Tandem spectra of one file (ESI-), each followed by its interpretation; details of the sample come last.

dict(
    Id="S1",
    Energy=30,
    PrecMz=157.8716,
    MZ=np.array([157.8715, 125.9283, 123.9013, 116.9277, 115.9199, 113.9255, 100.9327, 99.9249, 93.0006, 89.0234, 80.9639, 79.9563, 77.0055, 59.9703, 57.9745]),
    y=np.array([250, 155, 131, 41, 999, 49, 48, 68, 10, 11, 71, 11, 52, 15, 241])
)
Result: Likely inorganic or metal-containing ion. Estimated probability 0.80. The spectrum may be mixed. It comes off at 15.2 min.

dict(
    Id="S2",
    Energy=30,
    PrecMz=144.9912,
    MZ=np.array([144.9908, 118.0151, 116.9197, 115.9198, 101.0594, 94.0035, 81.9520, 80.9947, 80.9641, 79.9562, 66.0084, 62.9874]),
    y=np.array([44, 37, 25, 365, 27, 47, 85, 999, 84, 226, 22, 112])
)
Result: Likely inorganic or metal-containing ion. Estimated probability 0.80. It comes off at 15.2 min.

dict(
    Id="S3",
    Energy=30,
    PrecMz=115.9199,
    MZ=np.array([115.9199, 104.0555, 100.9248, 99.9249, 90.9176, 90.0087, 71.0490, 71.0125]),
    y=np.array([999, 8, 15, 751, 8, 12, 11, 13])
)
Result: Likely inorganic or metal-containing ion. Estimated probability 0.80. It comes off at 15.2 min.

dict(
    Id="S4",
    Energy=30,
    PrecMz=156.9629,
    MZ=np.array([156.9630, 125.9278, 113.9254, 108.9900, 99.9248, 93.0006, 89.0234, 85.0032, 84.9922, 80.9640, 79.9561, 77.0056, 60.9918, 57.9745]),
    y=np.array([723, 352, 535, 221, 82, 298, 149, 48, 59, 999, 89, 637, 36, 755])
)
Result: Likely inorganic or metal-containing ion. Estimated probability 0.80. It comes off at 15.2 min.

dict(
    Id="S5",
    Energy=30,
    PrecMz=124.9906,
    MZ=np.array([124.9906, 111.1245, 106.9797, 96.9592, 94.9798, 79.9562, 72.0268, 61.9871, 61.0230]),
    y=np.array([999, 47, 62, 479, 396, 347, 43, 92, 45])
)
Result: Likely inorganic or metal-containing ion. Estimated probability 0.80. It comes off at 15.2 min.

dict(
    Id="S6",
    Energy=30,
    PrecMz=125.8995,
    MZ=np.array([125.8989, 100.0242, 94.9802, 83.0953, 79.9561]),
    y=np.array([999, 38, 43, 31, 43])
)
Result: Likely inorganic or metal-containing ion. This scan alone may not settle the call. Estimated probability 0.76. The spectrum may be mixed. It comes off at 15.2 min.

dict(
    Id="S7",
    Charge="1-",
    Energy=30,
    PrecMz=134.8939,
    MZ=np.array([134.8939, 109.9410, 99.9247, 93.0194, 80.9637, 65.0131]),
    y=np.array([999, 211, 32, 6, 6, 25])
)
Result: Likely inorganic or metal-containing ion. Estimated probability 0.80. It comes off at 15.2 min.

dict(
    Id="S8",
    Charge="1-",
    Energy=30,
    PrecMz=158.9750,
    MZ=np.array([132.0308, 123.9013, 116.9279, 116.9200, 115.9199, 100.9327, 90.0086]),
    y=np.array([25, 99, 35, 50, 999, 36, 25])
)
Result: Likely inorganic or metal-containing ion. Estimated probability 0.80. It comes off at 15.2 min.

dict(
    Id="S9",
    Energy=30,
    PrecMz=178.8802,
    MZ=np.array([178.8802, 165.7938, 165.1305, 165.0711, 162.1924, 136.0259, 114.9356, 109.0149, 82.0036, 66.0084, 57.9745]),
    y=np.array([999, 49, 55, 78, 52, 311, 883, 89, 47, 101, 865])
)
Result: Likely inorganic or metal-containing ion. Estimated probability 0.80. It comes off at 15.2 min.

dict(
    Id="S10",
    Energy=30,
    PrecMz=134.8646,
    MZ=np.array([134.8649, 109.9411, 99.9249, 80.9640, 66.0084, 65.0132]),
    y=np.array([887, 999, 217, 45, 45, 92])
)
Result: Likely inorganic or metal-containing ion. Estimated probability 0.80. The spectrum may be mixed. It comes off at 15.2 min.

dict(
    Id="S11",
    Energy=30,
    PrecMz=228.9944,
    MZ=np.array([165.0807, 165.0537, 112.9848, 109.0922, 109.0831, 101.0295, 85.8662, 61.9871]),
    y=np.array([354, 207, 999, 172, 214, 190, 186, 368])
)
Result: Ion formula probably C4H3F6O4-. Some main peaks are unassigned, so the spectrum may be mixed. It comes off at 15.2 min.

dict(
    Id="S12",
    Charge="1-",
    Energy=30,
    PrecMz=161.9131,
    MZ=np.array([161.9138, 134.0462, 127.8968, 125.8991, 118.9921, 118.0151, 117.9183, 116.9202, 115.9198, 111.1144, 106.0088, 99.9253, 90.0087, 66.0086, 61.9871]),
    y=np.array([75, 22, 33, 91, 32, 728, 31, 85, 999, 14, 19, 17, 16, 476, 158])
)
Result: Likely inorganic or metal-containing ion. Estimated probability 0.80. The spectrum may be mixed. It comes off at 15.2 min.

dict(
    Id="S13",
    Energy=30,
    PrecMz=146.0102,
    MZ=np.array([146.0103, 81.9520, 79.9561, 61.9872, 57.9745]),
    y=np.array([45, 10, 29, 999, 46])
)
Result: Likely inorganic or metal-containing ion. This scan alone may not settle the call. Estimated probability 0.78. It comes off at 15.3 min.

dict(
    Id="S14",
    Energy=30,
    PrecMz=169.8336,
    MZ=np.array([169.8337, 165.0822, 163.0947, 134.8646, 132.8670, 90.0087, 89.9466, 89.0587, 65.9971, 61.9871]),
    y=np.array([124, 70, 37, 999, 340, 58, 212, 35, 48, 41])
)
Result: Likely inorganic or metal-containing ion. Estimated probability 0.80. It comes off at 15.3 min.

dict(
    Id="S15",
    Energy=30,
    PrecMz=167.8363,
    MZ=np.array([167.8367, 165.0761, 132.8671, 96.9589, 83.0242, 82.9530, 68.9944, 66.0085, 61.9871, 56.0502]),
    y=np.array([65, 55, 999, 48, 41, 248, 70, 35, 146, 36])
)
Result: Likely inorganic or metal-containing ion. Estimated probability 0.80. It comes off at 15.3 min.

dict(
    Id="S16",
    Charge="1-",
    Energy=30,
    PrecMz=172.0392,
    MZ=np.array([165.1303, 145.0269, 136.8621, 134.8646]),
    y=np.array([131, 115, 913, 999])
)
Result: Likely inorganic or metal-containing ion. This scan alone may not settle the call. Estimated probability 0.78. It comes off at 15.3 min.

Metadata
Organism or sample type: Homo sapiens
Instrument: Thermo Q Exactive Orbitrap
Strain: T24 bladder cancer cell line
Time: 24 h
Material: cultured cells
Treatment: normoxia (control)
Method: negative mode, reversed phase
Run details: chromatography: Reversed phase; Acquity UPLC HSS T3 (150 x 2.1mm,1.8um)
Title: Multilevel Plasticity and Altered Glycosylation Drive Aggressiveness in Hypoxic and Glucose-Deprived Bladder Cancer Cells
